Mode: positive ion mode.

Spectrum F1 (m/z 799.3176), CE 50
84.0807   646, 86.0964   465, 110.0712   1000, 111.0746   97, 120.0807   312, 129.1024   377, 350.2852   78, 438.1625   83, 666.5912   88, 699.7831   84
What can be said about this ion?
By mass alone: 129.1024 C6H13N2O+, 120.0807 C8H10N+, 110.0712 C5H8N3+, 86.0964 C5H12N+, 84.0807 C5H10N+. The spectrum may be mixed. Observed at 1050 s.

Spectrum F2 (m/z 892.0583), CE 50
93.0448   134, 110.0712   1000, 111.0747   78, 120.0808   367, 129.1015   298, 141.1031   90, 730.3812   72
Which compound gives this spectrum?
By mass alone: 120.0808 C8H10N+, 110.0712 C5H8N3+, 93.0448 C5H5N2+. The spectrum may be mixed. Observed at 1050 s.

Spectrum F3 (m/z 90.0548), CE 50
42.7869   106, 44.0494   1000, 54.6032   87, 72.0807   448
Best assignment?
[M+H]+ of C3H7NO2; best candidate, uncertain: Alanine, CC(N)C(=O)O. Class: Carboxylic acids and derivatives. Confidence 0.51. Observed at 1050 s.
Annotated peaks: m/z 44.0494 C2H6N+ loss of CH2O2
Structure candidates for C3H7NO2 [M+H]+, most likely first: 0.51 Alanine, CC(N)C(=O)O | 0.13 Sarcosine, CNCC(=O)O | 0.36 none of these

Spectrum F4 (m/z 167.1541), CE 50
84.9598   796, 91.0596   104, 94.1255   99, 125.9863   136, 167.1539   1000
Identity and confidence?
Tentative composition C10H19N2+. Some main peaks are unassigned, so the spectrum may be mixed. The spectrum may be mixed. Observed at 1050 s.

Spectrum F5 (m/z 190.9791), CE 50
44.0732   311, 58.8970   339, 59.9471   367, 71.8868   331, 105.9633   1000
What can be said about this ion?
Likely inorganic or metal-containing ion. Confidence 0.65. Observed at 1050 s.

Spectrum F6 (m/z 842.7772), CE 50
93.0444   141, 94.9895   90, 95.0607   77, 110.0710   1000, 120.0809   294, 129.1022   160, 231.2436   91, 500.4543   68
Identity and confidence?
By mass alone: 129.1022 C6H13N2O+, 120.0809 C8H10N+, 110.0710 C5H8N3+, 95.0607 C5H7N2+, 93.0444 C5H5N2+. The spectrum may be mixed. Observed at 1050 s.

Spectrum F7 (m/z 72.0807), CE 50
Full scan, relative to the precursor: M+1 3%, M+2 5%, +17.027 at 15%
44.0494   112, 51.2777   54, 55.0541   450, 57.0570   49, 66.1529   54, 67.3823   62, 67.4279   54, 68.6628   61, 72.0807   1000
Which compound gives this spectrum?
Ion C4H10N+, likely [M+H]+ of C4H9N; structure open. Confidence 0.91. Observed at 1051 s.
Annotated peaks: m/z 72.0807 C4H10N+ precursor | m/z 55.0541 C4H7+ loss of NH3 | m/z 44.0494 C2H6N+ loss of C2H4
Structure candidates, most likely first: 0.12 Pyrrolidine, C1CCNC1 as [M+H]+ | 0.05 1-amino-2-methylpropan-2-ol, CC(C)(O)CN as [M+H-H2O]+ | 0.83 none of these

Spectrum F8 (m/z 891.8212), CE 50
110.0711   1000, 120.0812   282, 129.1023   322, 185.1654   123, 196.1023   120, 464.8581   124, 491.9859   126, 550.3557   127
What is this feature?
By mass alone: 129.1023 C6H13N2O+, 110.0711 C5H8N3+. Observed at 1051 s.

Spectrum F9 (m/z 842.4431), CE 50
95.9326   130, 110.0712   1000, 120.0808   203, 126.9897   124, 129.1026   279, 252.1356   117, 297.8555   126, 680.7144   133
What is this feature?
By mass alone: 129.1026 C6H13N2O+, 120.0808 C8H10N+, 110.0712 C5H8N3+. The spectrum may be mixed. Observed at 1051 s.

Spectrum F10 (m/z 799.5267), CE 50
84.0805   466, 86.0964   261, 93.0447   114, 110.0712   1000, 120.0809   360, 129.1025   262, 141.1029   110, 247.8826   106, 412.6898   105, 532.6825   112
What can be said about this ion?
By mass alone: 129.1025 C6H13N2O+, 120.0809 C8H10N+, 110.0712 C5H8N3+, 93.0447 C5H5N2+, 86.0964 C5H12N+, 84.0805 C5H10N+. The spectrum may be mixed. Observed at 1051 s.

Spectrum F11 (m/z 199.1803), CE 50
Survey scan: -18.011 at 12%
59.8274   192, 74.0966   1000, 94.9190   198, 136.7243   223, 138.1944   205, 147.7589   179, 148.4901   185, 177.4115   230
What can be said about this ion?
Ion formula C11H23N2O+; adduct and structure open. This scan alone may not settle the call. Some main peaks are unassigned, so the spectrum may be mixed. Observed at 1051 s.

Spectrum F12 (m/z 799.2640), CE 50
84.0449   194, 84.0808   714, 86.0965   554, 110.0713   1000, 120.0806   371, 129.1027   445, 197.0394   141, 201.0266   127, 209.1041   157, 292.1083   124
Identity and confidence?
By mass alone: 120.0806 C8H10N+, 110.0713 C5H8N3+, 86.0965 C5H12N+, 84.0808 C5H10N+. The spectrum may be mixed. Observed at 1052 s.

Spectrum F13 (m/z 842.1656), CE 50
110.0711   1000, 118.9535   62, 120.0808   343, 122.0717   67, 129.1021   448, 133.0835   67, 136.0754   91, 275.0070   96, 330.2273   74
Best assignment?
By mass alone: 136.0754 C8H10NO+, 129.1021 C6H13N2O+, 120.0808 C8H10N+, 110.0711 C5H8N3+. The spectrum may be mixed. Observed at 1052 s.

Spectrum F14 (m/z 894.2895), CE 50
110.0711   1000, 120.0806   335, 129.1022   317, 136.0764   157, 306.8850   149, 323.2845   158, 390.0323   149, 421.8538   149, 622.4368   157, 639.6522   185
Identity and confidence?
By mass alone: 129.1022 C6H13N2O+, 120.0806 C8H10N+, 110.0711 C5H8N3+. Observed at 1052 s.

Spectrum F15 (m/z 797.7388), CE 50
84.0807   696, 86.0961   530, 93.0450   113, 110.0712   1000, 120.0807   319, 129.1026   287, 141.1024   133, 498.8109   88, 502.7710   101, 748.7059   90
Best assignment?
By mass alone: 141.1024 C7H13N2O+, 129.1026 C6H13N2O+, 120.0807 C8H10N+, 110.0712 C5H8N3+, 93.0450 C5H5N2+, 86.0961 C5H12N+, 84.0807 C5H10N+. The spectrum may be mixed. Observed at 1052 s.

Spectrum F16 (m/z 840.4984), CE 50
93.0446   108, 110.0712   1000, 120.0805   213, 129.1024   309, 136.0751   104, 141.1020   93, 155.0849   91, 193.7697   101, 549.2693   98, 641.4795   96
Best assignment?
By mass alone: 141.1020 C7H13N2O+, 129.1024 C6H13N2O+, 120.0805 C8H10N+, 110.0712 C5H8N3+, 93.0446 C5H5N2+. Observed at 1052 s.

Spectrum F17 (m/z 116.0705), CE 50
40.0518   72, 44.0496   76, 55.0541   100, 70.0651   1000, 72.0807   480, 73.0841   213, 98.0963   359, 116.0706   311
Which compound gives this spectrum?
Ion C5H10NO2+, likely [M+H]+ of C5H9NO2; structure open. Class: Carboxylic acids and derivatives. This scan alone may not settle the call. Confidence 0.80. The spectrum may be mixed. Observed at 1052 s.
Annotated peaks: m/z 116.0706 C5H10NO2+ precursor | m/z 72.0807 C4H10N+ loss of CO2 | m/z 70.0651 C4H8N+ loss of CH2O2 | m/z 55.0541 C4H7+ loss of CH3NO2 | m/z 44.0496 C2H6N+ loss of C3H4O2
Structure candidates for C5H9NO2 [M+H]+, most likely first: 0.39 Proline, O=C(O)C1CCCN1 | 0.61 none of these

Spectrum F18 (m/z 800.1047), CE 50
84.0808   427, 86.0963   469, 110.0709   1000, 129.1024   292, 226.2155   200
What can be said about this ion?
By mass alone: 129.1024 C6H13N2O+, 110.0709 C5H8N3+, 86.0963 C5H12N+, 84.0808 C5H10N+. The spectrum may be mixed. Observed at 1052 s.

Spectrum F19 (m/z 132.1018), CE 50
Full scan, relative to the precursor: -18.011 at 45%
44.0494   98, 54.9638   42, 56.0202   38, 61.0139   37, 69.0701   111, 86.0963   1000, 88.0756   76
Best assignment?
Likely Leucine, CC(C)CC(N)C(=O)O or a close isomer (C6H13NO2, [M+H]+). Class: Carboxylic acids and derivatives. Confidence 0.81. Observed at 1053 s.
Annotated peaks: m/z 88.0756 C4H10NO+ loss of C2H4O | m/z 86.0963 C5H12N+ loss of CH2O2 | m/z 69.0701 C5H9+ loss of CH5NO2 | m/z 44.0494 C2H6N+ loss of C4H8O2
Structure candidates for C6H13NO2 [M+H]+, most likely first: 0.81 Leucine, CC(C)CC(N)C(=O)O | 0.19 none of these

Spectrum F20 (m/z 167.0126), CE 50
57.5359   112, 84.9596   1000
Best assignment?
Likely inorganic or metal-containing ion. This scan alone may not settle the call. Confidence 0.78. Observed at 1053 s.

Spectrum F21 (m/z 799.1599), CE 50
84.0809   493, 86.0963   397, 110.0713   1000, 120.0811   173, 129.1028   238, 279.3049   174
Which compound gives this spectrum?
By mass alone: 120.0811 C8H10N+, 110.0713 C5H8N3+, 86.0963 C5H12N+, 84.0809 C5H10N+. Observed at 1053 s.

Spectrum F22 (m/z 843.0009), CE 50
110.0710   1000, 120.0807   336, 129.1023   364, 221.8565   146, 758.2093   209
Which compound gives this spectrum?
By mass alone: 129.1023 C6H13N2O+, 120.0807 C8H10N+, 110.0710 C5H8N3+. Observed at 1053 s.

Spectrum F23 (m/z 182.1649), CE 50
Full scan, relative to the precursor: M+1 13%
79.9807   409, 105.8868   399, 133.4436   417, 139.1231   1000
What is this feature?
Tentative composition C10H20N3+. Some main peaks are unassigned, so the spectrum may be mixed. Observed at 1053 s.

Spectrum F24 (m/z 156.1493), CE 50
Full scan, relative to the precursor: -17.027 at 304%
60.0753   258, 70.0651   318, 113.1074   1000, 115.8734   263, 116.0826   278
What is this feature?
Ion C8H18N3+, likely [M+H]+ of C8H17N3; structure open. Confidence 0.89. Observed at 1053 s.
Annotated peaks: m/z 113.1074 C6H13N2+ loss of C2H5N | m/z 70.0651 C4H8N+ loss of C4H10N2
Structure candidates for C8H17N3 [M+H]+, most likely first: 0.28 1-[2-(aziridin-1-yl)ethyl]piperazine, C1CN(CCN2CC2)CCN1 | 0.72 none of these

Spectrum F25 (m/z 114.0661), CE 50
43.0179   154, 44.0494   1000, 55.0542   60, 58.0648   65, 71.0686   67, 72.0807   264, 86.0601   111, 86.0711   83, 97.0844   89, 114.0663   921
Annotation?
[M+H]+ of C4H7N3O, probably Creatinine, CN1CC(=O)NC1=N. Class: Carboxylic acids and derivatives. Confidence 0.86. Observed at 1054 s.
Annotated peaks: m/z 114.0663 C4H8N3O+ precursor | m/z 86.0711 C3H8N3+ loss of CO | m/z 58.0648 C3H8N+ loss of CN2O | m/z 44.0494 C2H6N+ loss of C2H2N2O | m/z 43.0179 C2H3O+ loss of C2H5N3
Structure candidates for C4H7N3O [M+H]+, most likely first: 0.86 Creatinine, CN1CC(=O)NC1=N | 0.14 none of these

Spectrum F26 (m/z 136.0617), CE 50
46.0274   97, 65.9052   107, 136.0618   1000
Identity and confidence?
Ion formula C5H6N5+; adduct and structure open. This scan alone may not settle the call. Observed at 1054 s.

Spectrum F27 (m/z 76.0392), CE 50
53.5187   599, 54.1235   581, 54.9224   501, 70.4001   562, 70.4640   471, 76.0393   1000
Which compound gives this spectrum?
Tentative composition C2H6NO2+. This scan alone may not settle the call. Some main peaks are unassigned, so the spectrum may be mixed. Observed at 1055 s.

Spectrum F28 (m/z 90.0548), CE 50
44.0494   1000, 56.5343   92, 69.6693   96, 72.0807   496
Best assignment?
[M+H]+ of C3H7NO2; best candidate, uncertain: Alanine, CC(N)C(=O)O. Class: Carboxylic acids and derivatives. Confidence 0.50. Observed at 1055 s.
Annotated peaks: m/z 44.0494 C2H6N+ loss of CH2O2
Structure candidates for C3H7NO2 [M+H]+, most likely first: 0.50 Alanine, CC(N)C(=O)O | 0.13 Sarcosine, CNCC(=O)O | 0.37 none of these

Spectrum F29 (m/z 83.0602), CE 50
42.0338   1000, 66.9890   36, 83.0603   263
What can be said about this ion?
Ion formula C4H7N2+; adduct and structure open. This scan alone may not settle the call. Confidence 0.98. Observed at 1055 s.
Annotated peaks: m/z 83.0603 C4H7N2+ precursor | m/z 42.0338 C2H4N+ loss of C2H3N

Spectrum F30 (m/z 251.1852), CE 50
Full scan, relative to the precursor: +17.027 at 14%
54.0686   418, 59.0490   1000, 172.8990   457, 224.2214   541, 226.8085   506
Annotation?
Ion formula C12H27O5+; adduct and structure open. This scan alone may not settle the call. Some main peaks are unassigned, so the spectrum may be mixed. Observed at 1055 s.

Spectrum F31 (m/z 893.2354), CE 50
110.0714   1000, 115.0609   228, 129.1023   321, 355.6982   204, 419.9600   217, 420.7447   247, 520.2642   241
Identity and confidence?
By mass alone: 129.1023 C6H13N2O+, 110.0714 C5H8N3+. The spectrum may be mixed. Observed at 1055 s.

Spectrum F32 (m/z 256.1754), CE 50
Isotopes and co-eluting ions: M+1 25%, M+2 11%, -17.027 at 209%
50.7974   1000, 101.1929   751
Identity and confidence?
Tentative composition C10H26NO6+. This ion alone may not settle the call. Some main peaks are unassigned, so the spectrum may be mixed. Observed at 1055 s.

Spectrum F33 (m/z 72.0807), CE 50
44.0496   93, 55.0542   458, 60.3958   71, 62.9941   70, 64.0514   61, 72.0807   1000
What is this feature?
Ion C4H10N+, likely [M+H]+ of C4H9N; structure open. Confidence 0.84. Observed at 1055 s.
Annotated peaks: m/z 72.0807 C4H10N+ precursor | m/z 55.0542 C4H7+ loss of NH3 | m/z 44.0496 C2H6N+ loss of C2H4
Structure candidates for C4H9N [M+H]+, most likely first: 0.18 Pyrrolidine, C1CCNC1 | 0.82 none of these

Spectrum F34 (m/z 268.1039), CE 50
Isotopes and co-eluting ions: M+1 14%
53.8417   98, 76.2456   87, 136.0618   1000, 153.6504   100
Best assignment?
Tentative composition C10H14N5O4+. This scan alone may not settle the call. Confidence 0.90. Observed at 1056 s.
Annotated peaks: m/z 136.0618 C5H6N5+ loss of C5H8O4
Structure candidates for C10H13N5O4 [M+H]+, most likely first: 0.12 2-(hydroxymethyl)-5-(2-imino-1H-purin-9-yl)oxolane-3,4-diol, N=c1nc2c(c[nH]1)ncn2C1OC(CO)C(O)C1O | 0.04 Adenosine, Nc1ncnc2c1ncn2C1OC(CO)C(O)C1O | 0.03 2-(6-aminopurin-9-yl)oxane-3,4,5-triol, Nc1ncnc2c1ncn2C1OCC(O)C(O)C1O | 0.81 none of these

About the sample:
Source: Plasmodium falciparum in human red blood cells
Acquired on: Thermo Orbitrap Exploris 240
Material: red blood cells
Treatment: vehicle (DMSO)
Health: infected
Time: 8 h
Strain: PfD7-GFP
Sample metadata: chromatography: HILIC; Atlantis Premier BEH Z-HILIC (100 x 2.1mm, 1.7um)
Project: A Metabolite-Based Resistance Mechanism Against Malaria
